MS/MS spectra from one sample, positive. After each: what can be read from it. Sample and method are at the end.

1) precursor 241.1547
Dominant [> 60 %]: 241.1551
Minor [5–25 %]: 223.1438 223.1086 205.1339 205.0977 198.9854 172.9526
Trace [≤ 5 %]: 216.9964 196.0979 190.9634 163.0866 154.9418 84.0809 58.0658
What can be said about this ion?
Best ion formula, uncertain: C12H21N2O3+. tR 23 s.

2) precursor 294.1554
Dominant [> 60 %]: 276.1447 [C12H22NO6+ (loss of H2O)] 132.1021 [C6H14NO2+ (loss of C6H10O5)] 84.0810 [C5H10N+]
Major [25–60 %]: 276.1086 258.1341 [C12H20NO5+ (loss of 2 H2O)] 252.9191 234.1134 230.1387 [C11H20NO4+ (loss of CH2O2 + H2O)] 191.0225 132.0657 [C5H10NO3+ (loss of C7H14O4)] 120.0810 [C8H10N+ (loss of C4H14O7)] 97.0284 [C5H5O2+ (loss of C7H19NO5)] 86.0966 [C5H12N+] 85.0287 [C4H5O2+]
Identity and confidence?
Likely formula C12H23NO7 ([M+H]+, ion C12H24NO7+). This scan alone may not settle the call. Estimated probability 0.78. tR 25 s.

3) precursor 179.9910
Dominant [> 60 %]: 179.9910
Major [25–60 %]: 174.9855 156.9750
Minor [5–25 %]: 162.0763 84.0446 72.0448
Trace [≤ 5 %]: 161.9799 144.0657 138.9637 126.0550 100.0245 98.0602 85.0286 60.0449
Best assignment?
Likely inorganic or metal-containing ion. This scan alone may not settle the call. Estimated probability 0.78. tR 15 s.

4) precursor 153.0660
Dominant [> 60 %]: 153.0660 [C7H9N2O2+ precursor]
Trace [≤ 5 %]: 136.0396 [C7H6NO2+ (loss of NH3)] 136.0143 135.0912 135.0552 [C7H7N2O+ (loss of H2O)] 128.0455 126.0551 [C6H8NO2+ (loss of HCN)] 122.0237 [C6H4NO2+ (loss of CH5N)] 110.0601 [C6H8NO+ (loss of HNCO)] 110.0350 92.0495 [C6H6N+ (loss of CH3NO2)]
Identity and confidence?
The ion is C7H9N2O2+. Estimated probability 1.00. tR 24 s.

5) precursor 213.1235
Dominant [> 60 %]: 70.0656 [C4H8N+ (loss of C6H9NO3)]
Major [25–60 %]: 213.1236 [C10H17N2O3+ precursor] 116.0708 [C5H10NO2+ (loss of C5H7NO)]
Minor [5–25 %]: 195.1131 [C10H15N2O2+ (loss of H2O)] 195.0760 177.0656
Trace [≤ 5 %]: 198.9832
Identity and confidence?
Likely Pro-Pro, O=C(O)C1CCCN1C(=O)C1CCCN1 or a close isomer (C10H16N2O3, [M+H]+). Estimated probability 0.71. tR 20 s.
Possible structures for C10H16N2O3 [M+H]+ (probability): Pro-Pro, O=C(O)C1CCCN1C(=O)C1CCCN1, p=0.71; other, p=0.29

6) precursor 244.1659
Dominant [> 60 %]: 203.0528 84.0810 [C5H10N+ (loss of C6H12N2O3)]
Major [25–60 %]: 244.1647 [C11H22N3O3+ precursor]
Minor [5–25 %]: 180.9043 130.0864 [C6H12NO2+ (loss of C5H10N2O)] 129.1024 [C6H13N2O+ (loss of C5H9NO2)] 116.0706 [C5H10NO2+ (loss of C6H12N2O)] 114.0913 [C6H12NO+ (loss of C5H10N2O2)] 112.8957 104.1073 [C5H14NO+ (loss of C6H8N2O2)] 101.1074 [C5H13N2+ (loss of C6H9NO3)] 100.0756 [C5H10NO+ (loss of C6H12N2O2)] 72.0812 [C4H10N+ (loss of C7H12N2O3)] 70.0656 [C4H8N+ (loss of C7H14N2O3)]
What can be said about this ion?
Likely Lysylproline, NCCCCC(N)C(=O)N1CCCC1C(=O)O or a close isomer (C11H21N3O3, [M+H]+). Class: Carboxylic acids and derivatives. Estimated probability 0.87. tR 17 s.
Possible structures for C11H21N3O3 [M+H]+ (probability): Lysylproline, NCCCCC(N)C(=O)N1CCCC1C(=O)O, p=0.87; other, p=0.13

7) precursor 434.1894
Dominant [> 60 %]: 434.1896 [C17H32N5O4S2+ precursor]
Major [25–60 %]: 169.0974 [C8H13N2O2+]
Minor [5–25 %]: 416.1779 [C17H30N5O3S2+ (loss of H2O)] 323.1579 [C12H27N4O2S2+ (loss of C5H5NO2)] 306.1308 [C12H24N3O2S2+ (loss of C5H8N2O2)] 272.1440 212.8528 201.0695 196.8786 127.0869 [C6H11N2O+] 72.0812 [C4H10N+] 70.0656 [C4H8N+]
Trace [≤ 5 %]: 314.8002 112.1122 [C7H14N+]
What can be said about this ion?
Likely formula C17H31N5O4S2 ([M+H]+, ion C17H32N5O4S2+). Class: Carboxylic acids and derivatives. Estimated probability 0.84. tR 18 s.

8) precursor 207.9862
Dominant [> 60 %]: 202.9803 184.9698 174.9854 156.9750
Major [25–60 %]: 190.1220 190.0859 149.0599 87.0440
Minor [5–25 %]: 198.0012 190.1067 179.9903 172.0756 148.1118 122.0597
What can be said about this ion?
Likely inorganic or metal-containing ion. Estimated probability 0.80. tR 16 s.

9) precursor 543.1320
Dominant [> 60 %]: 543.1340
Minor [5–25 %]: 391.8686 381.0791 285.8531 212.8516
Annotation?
Best ion formula, uncertain: C21H28NaO15+. This scan alone may not settle the call. tR 19 s.

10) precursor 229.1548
Dominant [> 60 %]: 229.1550 [C11H21N2O3+ precursor]
Minor [5–25 %]: 211.1082 193.0975 142.0864 [C7H12NO2+ (loss of C4H9NO)] 70.0655 [C4H8N+ (loss of C7H13NO3)]
Trace [≤ 5 %]: 211.1434 [C11H19N2O2+ (loss of H2O)] 193.1334 [C11H17N2O+ (loss of 2 H2O)] 183.1124 [C9H15N2O2+ (loss of C2H6O)] 181.0974 [C9H13N2O2+ (loss of C2H8O)] 163.0867 [C9H11N2O+ (loss of C2H10O2)] 151.0865 [C8H11N2O+ (loss of C3H10O2)] 124.0758 [C7H10NO+ (loss of C4H11NO2)] 72.0812 [C4H10N+ (loss of C7H11NO3)] 60.0813 [C3H10N+ (loss of C8H11NO3)]
Identity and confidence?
Likely formula C11H20N2O3 ([M+H]+, ion C11H21N2O3+). Estimated probability 0.75. tR 23 s.

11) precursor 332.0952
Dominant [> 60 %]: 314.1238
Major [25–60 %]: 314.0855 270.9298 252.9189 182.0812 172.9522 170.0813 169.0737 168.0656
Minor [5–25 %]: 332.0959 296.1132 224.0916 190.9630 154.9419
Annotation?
Best ion formula, uncertain: C11H19NNaO9+. Another ion of the same compound would help confirm this. Much of the strong signal is not assigned to this ion. tR 23 s.

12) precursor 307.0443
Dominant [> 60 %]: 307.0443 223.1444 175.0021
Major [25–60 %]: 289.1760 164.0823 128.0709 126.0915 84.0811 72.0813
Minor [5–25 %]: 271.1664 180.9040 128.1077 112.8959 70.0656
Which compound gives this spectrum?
Mass differences fit C5H8O4 to 175.0021. Fragments with one fitting formula: 128.0709 C6H10NO2+, 84.0811 C5H10N+, 72.0813 C4H10N+, 70.0656 C4H8N+. Commonly read as 84.0811 (lysine or pipecolate immonium), 70.0656 (proline immonium), though other structures fit. tR 18 s.

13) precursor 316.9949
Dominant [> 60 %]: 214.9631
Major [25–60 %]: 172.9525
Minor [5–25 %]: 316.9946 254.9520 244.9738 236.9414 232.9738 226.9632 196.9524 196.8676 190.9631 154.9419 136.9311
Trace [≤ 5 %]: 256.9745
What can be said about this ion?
Likely inorganic or metal-containing ion. Estimated probability 0.80. tR 21 s.

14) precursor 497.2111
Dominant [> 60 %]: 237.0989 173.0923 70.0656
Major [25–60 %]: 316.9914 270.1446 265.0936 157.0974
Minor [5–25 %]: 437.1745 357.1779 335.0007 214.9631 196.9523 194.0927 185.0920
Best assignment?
Fragments with one fitting formula: 173.0923 C7H13N2O3+, 157.0974 C7H13N2O2+, 70.0656 C4H8N+. Commonly read as 70.0656 (proline immonium), though other structures fit. tR 26 s.

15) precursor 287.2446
Dominant [> 60 %]: 171.1494 [C9H19N2O+ (*CCCCNCCCNC(C)=O)] 100.0758 [C5H10NO+ (*CCCNC(C)=O)]
Minor [5–25 %]: 287.2443 [C14H31N4O2+ precursor] 269.2345 [C14H29N4O+ (loss of H2O)] 212.8533 84.0810 [C5H10N+]
Trace [≤ 5 %]: 214.9629 127.1231 [C7H15N2+ (loss of C7H16N2O2)] 72.0812 [C4H10N+]
Best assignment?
Likely N1,N12-Diacetylspermine, CC(=O)NCCCNCCCCNCCCNC(C)=O (C14H30N4O2, [M+H]+). Class: Carboximidic acids and derivatives. Estimated probability 0.72. tR 18 s.
Possible structures for C14H30N4O2 [M+H]+ (probability): N1,N12-Diacetylspermine, CC(=O)NCCCNCCCCNCCCNC(C)=O, p=0.72; other, p=0.28

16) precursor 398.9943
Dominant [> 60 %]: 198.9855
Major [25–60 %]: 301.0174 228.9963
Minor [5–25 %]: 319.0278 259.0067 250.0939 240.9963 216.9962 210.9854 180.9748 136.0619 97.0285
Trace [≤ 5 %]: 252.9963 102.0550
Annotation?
Mass differences fit H3PO4 to 301.0174. Fragments with one fitting formula: 136.0619 C5H6N5+, 97.0285 C5H5O2+. tR 22 s.

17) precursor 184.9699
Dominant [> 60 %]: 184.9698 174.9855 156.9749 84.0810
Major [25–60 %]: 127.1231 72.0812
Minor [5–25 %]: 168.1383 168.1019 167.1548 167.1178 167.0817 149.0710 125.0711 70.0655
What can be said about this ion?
Likely inorganic or metal-containing ion. This scan alone may not settle the call. Estimated probability 0.78. tR 15 s.

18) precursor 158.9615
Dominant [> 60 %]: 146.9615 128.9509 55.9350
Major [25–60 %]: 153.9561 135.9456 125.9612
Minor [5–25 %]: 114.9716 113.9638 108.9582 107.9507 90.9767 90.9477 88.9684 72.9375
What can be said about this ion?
Likely inorganic or metal-containing ion. Estimated probability 0.80. tR 4 s.

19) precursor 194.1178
Dominant [> 60 %]: 194.1178 [C11H16NO2+ precursor]
Major [25–60 %]: 135.0442 [C8H7O2+ (loss of C3H9N)]
Minor [5–25 %]: 58.0657 [C3H8N+ (loss of C8H8O2)]
What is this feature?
Likely formula C11H16NO2 ([M]+, ion C11H16NO2+). Estimated probability 0.88. tR 3 s.
Possible structures for C11H16NO2 [M]+ (probability): (4-carboxyphenyl)methyl-trimethylazanium, C[N+](C)(C)Cc1ccc(C(=O)O)cc1, p=0.52; (3-carboxyphenyl)methyl-trimethylazanium, C[N+](C)(C)Cc1cccc(C(=O)O)c1, p=0.06; other, p=0.42

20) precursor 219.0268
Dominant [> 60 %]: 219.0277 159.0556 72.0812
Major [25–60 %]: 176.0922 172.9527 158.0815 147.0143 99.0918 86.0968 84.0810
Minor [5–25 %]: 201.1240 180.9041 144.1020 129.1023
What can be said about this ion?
Unassigned. tR 17 s.

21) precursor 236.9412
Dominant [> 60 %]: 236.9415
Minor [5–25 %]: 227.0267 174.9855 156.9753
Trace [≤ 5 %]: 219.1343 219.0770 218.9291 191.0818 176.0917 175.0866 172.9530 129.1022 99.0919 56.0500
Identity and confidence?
Mass differences fit HPO3 to 156.9753. tR 21 s.

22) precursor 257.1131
Dominant [> 60 %]: 257.1137 [C11H17N2O5+ precursor]
Major [25–60 %]: 125.0712 [C6H9N2O+ (loss of C5H8O4)]
Minor [5–25 %]: 240.0871 [C11H14NO5+ (loss of NH3)] 239.1390 239.1032 [C11H15N2O4+ (loss of H2O)] 221.1286 221.0928 [C11H13N2O3+ (loss of 2 H2O)] 179.0816 [C9H11N2O2+ (loss of C2H6O3)] 179.0342 [C9H7O4+ (loss of C2H10N2O)] 172.9527 170.0576 [C8H10O4+•] 169.0499 [C8H9O4+ (loss of C3H8N2O)] 108.0446 [C6H6NO+ (loss of C5H11NO4)]
Trace [≤ 5 %]: 167.0809 [C8H11N2O2+ (loss of C3H6O3)]
Best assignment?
Likely formula C11H16N2O5 ([M+H]+, ion C11H17N2O5+). Estimated probability 0.84. tR 24 s.
Possible structures for C11H16N2O5 [M+H]+ (probability): 1-(beta-Ribofuranosyl)-1,4-dihydronicotinamide, NC(=O)C1=CN(C2OC(CO)C(O)C2O)C=CC1, p=0.44; NC(=O)C1=CN(C2(O)COC(CO)C2O)C=CC1, p=0.04; O=C(NC1OC(CO)C(O)C1O)C1C=NC=CC1, p=0.04; other, p=0.48

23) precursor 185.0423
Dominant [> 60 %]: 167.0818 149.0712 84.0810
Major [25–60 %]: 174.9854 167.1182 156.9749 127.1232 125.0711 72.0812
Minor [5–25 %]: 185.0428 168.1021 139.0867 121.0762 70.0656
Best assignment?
Unknown. tR 16 s.

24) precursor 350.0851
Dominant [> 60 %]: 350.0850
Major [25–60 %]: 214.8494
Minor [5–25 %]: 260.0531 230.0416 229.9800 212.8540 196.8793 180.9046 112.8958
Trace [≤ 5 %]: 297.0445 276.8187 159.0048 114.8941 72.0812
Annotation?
Best ion formula, uncertain: C11H21KNO9+. Another ion of the same compound would help confirm this. tR 17 s.

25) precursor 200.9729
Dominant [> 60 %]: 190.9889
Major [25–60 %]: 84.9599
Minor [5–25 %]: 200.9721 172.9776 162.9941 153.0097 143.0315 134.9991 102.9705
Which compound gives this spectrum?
Probably not a sample metabolite as such: calcium adduct ion, CaC8H3NO3+. Estimated probability 0.93. tR 14 s.

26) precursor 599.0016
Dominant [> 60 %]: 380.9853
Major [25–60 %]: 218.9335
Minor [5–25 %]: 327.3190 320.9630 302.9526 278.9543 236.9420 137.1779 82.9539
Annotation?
Likely inorganic or metal-containing ion. Estimated probability 0.80. tR 20 s.

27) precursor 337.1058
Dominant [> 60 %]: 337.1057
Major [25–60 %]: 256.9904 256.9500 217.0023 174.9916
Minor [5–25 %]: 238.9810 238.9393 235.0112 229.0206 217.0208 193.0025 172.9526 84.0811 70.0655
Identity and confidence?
Fragments with one fitting formula: 84.0811 C5H10N+, 70.0655 C4H8N+. Commonly read as 84.0811 (lysine or pipecolate immonium), 70.0655 (proline immonium), though other structures fit. tR 21 s.

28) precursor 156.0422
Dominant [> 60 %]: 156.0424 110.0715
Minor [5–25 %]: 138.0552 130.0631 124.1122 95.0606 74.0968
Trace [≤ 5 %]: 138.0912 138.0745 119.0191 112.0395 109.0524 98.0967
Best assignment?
Best ion formula, uncertain: C3H11NO4P+. This spectrum alone may not be enough to confirm it. tR 18 s.

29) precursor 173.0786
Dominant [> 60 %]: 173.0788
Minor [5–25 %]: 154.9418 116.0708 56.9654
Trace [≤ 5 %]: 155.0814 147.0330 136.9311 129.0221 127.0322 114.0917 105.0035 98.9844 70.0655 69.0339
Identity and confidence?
Fragments with one fitting formula: 116.0708 C5H10NO2+, 70.0655 C4H8N+. Commonly read as 70.0655 (proline immonium), though other structures fit. tR 23 s.

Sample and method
Organism or sample type: Homo sapiens
Acquired on: Q Exactive
Preparation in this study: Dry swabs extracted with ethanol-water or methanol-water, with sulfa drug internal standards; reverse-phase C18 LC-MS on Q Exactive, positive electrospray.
Run details: time: day 2; material: skin swab; clinical group: Staphylococcus aureus device infection; treatment: bacteriophage therapy with antibiotics; extract: ethanol-water (1:1); method: C18 reverse phase, positive ESI, Q Exactive
Data set: Bacteriophage
Accession: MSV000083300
